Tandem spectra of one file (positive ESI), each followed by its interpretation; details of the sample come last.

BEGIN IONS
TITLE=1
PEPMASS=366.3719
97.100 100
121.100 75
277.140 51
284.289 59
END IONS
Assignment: Tentative composition C24H48NO+. A better scan would help confirm this. Elutes at 622 s.
Peak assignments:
- m/z 121.100 C9H13+
- m/z 97.100 C7H13+

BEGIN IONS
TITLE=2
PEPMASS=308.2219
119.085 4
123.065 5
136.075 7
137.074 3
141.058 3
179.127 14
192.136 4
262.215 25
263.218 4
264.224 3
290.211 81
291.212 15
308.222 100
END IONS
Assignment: Losses from the precursor: CH2O2 to 262.215. Small ions: 119.085 C9H11+. Elutes at 253 s.

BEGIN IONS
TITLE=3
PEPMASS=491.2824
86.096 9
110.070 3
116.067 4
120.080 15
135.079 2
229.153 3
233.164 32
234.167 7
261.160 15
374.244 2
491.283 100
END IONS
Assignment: Small ions: 120.080 C8H10N+, 110.070 C5H8N3+, 86.096 C5H12N+. Elutes at 250 s.

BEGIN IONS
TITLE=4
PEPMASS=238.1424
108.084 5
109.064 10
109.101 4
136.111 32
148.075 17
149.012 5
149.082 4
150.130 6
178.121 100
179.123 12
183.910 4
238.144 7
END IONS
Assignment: Ion C13H20NO3+, likely [M+H]+ of C13H19NO3; structure open. Elutes at 299 s.
Peak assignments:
- m/z 238.144 precursor
- m/z 178.121 C11H16NO+
- m/z 148.075 C9H10NO+
- m/z 136.111 C9H14N+
- m/z 109.064 C7H9O+

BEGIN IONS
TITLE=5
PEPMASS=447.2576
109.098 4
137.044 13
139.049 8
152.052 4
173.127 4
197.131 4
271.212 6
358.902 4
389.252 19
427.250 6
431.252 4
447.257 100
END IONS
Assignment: Losses from the precursor: HF to 427.250. Small ions: 173.127 C8H17N2O2+, 139.049 C6H7N2O2+. Elutes at 304 s.

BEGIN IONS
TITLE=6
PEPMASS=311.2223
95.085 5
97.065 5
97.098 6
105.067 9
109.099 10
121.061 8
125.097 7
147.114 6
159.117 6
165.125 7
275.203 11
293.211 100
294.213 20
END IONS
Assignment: Losses from the precursor: H2O to 293.211. Small ions: 97.065 C6H9O+, 95.085 C7H11+. Elutes at 375 s.

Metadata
Source: Mus musculus
Instrument: maXis
Time: day 1 of C21
Treatment: control virus (no DREADD) with C21
Material: feces
Genotype: TH-Cre
Tags: mouse, enteric nervous system
